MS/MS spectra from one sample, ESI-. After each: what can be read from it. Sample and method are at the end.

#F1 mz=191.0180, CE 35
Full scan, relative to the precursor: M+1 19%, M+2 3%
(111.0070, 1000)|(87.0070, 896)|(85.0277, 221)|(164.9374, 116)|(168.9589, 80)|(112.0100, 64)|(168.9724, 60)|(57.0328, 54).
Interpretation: Best ion formula, uncertain: C6H7O7-. This spectrum alone may not be enough to confirm it. Much of the strong signal is not assigned to this ion. It comes off at 15.4 min.

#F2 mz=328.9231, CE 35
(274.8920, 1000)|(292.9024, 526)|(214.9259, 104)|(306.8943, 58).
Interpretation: Likely inorganic or metal-containing ion. Estimated probability 0.80. It comes off at 15.4 min.

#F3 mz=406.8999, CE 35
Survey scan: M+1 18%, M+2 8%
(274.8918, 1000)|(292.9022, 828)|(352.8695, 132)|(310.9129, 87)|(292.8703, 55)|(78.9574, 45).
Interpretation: Likely inorganic or metal-containing ion. Estimated probability 0.80. It comes off at 15.4 min.

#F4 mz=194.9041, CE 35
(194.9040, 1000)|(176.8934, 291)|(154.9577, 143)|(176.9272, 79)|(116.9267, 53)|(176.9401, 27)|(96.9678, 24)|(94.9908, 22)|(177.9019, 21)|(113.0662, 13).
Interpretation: Likely inorganic or metal-containing ion. Estimated probability 0.80. It comes off at 15.5 min.

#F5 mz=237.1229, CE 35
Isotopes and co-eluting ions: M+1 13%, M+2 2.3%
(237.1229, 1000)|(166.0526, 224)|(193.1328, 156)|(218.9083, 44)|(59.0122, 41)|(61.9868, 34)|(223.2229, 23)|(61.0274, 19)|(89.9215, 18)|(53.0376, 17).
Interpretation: Best ion formula, uncertain: C12H17N2O3-. A better scan would help confirm this. It comes off at 15.5 min.

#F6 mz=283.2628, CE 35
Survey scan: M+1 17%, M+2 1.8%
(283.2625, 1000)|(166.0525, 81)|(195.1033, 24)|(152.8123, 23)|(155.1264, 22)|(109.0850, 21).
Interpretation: Composition C18H35O2-; not identified further. It comes off at 15.6 min.

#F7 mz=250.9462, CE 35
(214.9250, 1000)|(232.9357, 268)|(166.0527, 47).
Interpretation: Likely inorganic or metal-containing ion. Estimated probability 0.80. It comes off at 15.7 min.

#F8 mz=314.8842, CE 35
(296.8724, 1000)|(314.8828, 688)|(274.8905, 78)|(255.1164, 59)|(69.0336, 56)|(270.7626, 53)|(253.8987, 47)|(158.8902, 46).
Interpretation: Likely inorganic or metal-containing ion. A better scan would help confirm this. Estimated probability 0.78. It comes off at 15.7 min.

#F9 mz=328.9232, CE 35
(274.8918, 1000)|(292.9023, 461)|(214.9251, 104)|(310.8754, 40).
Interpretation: Likely inorganic or metal-containing ion. Estimated probability 0.80. It comes off at 15.8 min.

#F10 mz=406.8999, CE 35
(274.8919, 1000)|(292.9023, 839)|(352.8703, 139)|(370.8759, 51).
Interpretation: Likely inorganic or metal-containing ion. Estimated probability 0.80. It comes off at 15.8 min.

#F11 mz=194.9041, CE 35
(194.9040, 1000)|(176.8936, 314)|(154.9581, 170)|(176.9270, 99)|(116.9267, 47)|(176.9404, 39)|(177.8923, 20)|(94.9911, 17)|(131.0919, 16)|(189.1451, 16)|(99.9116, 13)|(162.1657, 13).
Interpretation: Likely inorganic or metal-containing ion. Estimated probability 0.80. It comes off at 15.9 min.

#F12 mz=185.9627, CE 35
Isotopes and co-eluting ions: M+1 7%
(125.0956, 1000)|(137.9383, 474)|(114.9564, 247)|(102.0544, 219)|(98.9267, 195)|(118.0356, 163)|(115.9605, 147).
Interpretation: Likely inorganic or metal-containing ion. Estimated probability 0.80. It comes off at 15.9 min.

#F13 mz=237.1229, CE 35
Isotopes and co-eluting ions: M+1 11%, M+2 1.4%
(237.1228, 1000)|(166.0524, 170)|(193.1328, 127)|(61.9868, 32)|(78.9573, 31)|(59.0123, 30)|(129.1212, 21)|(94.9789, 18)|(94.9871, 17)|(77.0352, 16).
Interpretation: Best ion formula, uncertain: C12H17N2O3-. A better scan would help confirm this. It comes off at 15.9 min.

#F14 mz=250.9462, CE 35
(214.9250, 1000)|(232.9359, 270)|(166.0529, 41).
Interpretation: Likely inorganic or metal-containing ion. Estimated probability 0.80. It comes off at 16.1 min.

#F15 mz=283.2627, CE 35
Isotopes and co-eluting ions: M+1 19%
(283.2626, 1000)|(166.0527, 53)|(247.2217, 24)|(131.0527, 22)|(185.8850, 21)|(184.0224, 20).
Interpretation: Composition C18H35O2-; not identified further. It comes off at 16.1 min.

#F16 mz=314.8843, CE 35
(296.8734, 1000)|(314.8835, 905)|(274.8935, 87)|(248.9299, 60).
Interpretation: Likely inorganic or metal-containing ion. A better scan would help confirm this. Estimated probability 0.78. It comes off at 16.2 min.

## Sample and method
Organism or sample type: Mus musculus
MS platform: Thermo Q Exactive Orbitrap
Sample metadata: time: embryonic day 12; treatment: 13C-glucose infusion of dam for 3 hours; health: normal pregnancy (euglycemic); genotype: wild type dam; material: fetal brain
Dataset: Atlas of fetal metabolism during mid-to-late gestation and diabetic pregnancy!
